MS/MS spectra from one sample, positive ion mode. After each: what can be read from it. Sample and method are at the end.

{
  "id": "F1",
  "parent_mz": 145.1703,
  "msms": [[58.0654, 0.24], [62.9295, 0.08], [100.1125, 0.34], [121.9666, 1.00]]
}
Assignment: Best ion formula, uncertain: C8H21N2+. Much of the strong signal is not assigned to this ion. The spectrum may be mixed. Elutes at 12.9 min. Energy setting: 30.

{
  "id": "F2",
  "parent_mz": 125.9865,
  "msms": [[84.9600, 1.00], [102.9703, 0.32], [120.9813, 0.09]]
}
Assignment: Reads as calcium adduct ion (CaC3H4NO2+). Estimated probability 0.65. Elutes at 12.9 min. Energy setting: 30.

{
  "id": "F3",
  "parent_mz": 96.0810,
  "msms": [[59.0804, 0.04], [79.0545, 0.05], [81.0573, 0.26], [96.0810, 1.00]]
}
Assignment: Likely formula C6H9N ([M+H]+, ion C6H10N+). Estimated probability 0.77. Elutes at 12.9 min. Energy setting: 30.
Fragment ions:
- 79.0545 C6H7+ (NH3 lost)
- 96.0810 C6H10N+ precursor
Ranked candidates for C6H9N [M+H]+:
- 41% 2,5-Dimethyl-1H-pyrrole, Cc1ccc(C)[nH]1
- 59% none of these

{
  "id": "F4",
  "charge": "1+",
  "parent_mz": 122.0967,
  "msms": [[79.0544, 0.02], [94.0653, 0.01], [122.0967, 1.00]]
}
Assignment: Composition C8H12N+; not identified further. A better scan would help confirm this. Estimated probability 0.97. Elutes at 12.9 min. Energy setting: 30.
Fragment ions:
- 79.0544 C6H7+ (C2H5N lost)
- 94.0653 C6H8N+ (C2H4 lost)
- 122.0967 C8H12N+ precursor

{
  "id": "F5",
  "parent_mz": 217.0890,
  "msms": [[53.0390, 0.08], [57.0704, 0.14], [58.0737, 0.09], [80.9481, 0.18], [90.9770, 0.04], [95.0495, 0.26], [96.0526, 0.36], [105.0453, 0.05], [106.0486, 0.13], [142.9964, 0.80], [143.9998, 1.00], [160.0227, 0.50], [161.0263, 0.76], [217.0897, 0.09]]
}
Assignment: Mass differences fit C4H8 to 161.0263. Low-mass fragments fit 95.0495 C6H7O+, 57.0704 C4H9+, 53.0390 C4H5+. Formula: undetermined. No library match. Elutes at 12.9 min. Energy setting: 30.

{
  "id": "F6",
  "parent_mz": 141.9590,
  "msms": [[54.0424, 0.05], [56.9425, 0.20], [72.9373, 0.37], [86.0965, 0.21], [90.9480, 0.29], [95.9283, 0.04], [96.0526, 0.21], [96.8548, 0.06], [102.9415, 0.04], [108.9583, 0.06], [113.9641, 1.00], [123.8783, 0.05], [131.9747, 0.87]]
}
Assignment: Likely inorganic or metal-containing ion. Estimated probability 0.80. Elutes at 12.9 min. Energy setting: 30.

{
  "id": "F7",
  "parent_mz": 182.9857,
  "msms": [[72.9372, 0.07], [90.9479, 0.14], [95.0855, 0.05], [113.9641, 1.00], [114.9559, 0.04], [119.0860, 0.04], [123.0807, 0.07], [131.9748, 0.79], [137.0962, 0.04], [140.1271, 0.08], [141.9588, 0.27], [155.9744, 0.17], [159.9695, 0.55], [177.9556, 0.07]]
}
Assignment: Likely inorganic or metal-containing ion. Estimated probability 0.80. Elutes at 12.9 min. Energy setting: 30.

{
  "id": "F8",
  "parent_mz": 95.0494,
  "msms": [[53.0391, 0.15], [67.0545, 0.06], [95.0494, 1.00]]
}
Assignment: Likely formula C6H6O ([M+H]+, ion C6H7O+). Estimated probability 0.86. Elutes at 12.9 min. Energy setting: 30.
Fragment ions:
- 53.0391 C4H5+ (C2H2O lost)
- 67.0545 C5H7+ (CO lost)
- 95.0494 C6H7O+ precursor
Ranked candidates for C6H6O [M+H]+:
- 41% Phenol, Oc1ccccc1
- 4% bicyclo[2.2.0]hex-5-en-2-one, O=C1CC2C=CC12
- 55% none of these

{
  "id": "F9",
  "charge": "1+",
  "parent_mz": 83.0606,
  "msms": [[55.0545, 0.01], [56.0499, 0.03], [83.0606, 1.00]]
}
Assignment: Likely formula C4H6N2 ([M+H]+, ion C4H7N2+). A better scan would help confirm this. Estimated probability 0.86. Elutes at 12.9 min. Energy setting: 30.
Fragment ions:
- 56.0499 C3H6N+ (HCN lost)
- 83.0606 C4H7N2+ precursor
Ranked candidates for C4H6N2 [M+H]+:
- 31% Fomepizole, Cc1cn[nH]c1
- 5% 4-methylimidazole, Cc1cnc[nH]1
- 3% N-methylpyrazole, Cn1cccn1
- 3% 5-methyl-1H-pyrazole, Cc1ccn[nH]1
- 3% 1-Methylimidazole, Cn1ccnc1
- 55% none of these

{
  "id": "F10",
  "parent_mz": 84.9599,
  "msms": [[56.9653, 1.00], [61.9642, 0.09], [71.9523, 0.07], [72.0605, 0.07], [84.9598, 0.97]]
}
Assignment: Likely inorganic or metal-containing ion. A better scan would help confirm this. Estimated probability 0.78. Elutes at 13.0 min. Energy setting: 30.

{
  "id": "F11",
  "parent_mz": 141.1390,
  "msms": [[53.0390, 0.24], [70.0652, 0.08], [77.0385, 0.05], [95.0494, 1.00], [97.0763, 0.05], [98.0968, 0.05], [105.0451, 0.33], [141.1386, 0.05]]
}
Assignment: Likely formula C8H16N2 ([M+H]+, ion C8H17N2+). Much of the strong signal is not assigned to this ion. The spectrum may be mixed. Elutes at 13.0 min. Energy setting: 30.

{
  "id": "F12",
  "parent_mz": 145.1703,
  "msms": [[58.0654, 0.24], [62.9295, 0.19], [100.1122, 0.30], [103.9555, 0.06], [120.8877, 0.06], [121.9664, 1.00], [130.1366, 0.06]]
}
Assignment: Best ion formula, uncertain: C8H21N2+. Much of the strong signal is not assigned to this ion. The spectrum may be mixed. Elutes at 13.0 min. Energy setting: 30.

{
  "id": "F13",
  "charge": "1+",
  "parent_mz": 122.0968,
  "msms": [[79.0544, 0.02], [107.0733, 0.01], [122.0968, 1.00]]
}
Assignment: Likely formula C8H11N ([M+H]+, ion C8H12N+). A better scan would help confirm this. Estimated probability 0.73. Elutes at 13.0 min. Energy setting: 30.
Fragment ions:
- 79.0544 C6H7+ (C2H5N lost)
- 107.0733 C7H9N+•
- 122.0968 C8H12N+ precursor
Ranked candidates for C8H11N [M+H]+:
- 37% 2,4,6-Trimethylpyridine, Cc1cc(C)nc(C)c1
- 5% 2,6-Xylidine, Cc1cccc(C)c1N
- 58% none of these

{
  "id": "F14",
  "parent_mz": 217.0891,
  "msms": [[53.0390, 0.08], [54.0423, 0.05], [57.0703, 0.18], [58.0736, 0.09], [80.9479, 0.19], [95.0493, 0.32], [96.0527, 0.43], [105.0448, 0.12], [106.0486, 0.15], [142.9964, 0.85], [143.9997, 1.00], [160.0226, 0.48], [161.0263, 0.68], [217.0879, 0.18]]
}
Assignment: Mass differences fit C4H8 to 161.0263. Low-mass fragments fit 95.0493 C6H7O+, 57.0703 C4H9+, 53.0390 C4H5+. Formula: undetermined. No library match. Elutes at 13.0 min. Energy setting: 30.

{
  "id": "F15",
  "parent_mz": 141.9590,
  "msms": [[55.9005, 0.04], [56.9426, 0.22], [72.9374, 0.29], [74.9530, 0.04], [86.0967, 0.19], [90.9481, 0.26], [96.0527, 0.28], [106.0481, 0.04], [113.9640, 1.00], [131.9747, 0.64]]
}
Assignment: Likely inorganic or metal-containing ion. Estimated probability 0.80. Elutes at 13.0 min. Energy setting: 30.

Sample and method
Acquired on: Thermo Q Exactive Plus Orbitrap
Sample: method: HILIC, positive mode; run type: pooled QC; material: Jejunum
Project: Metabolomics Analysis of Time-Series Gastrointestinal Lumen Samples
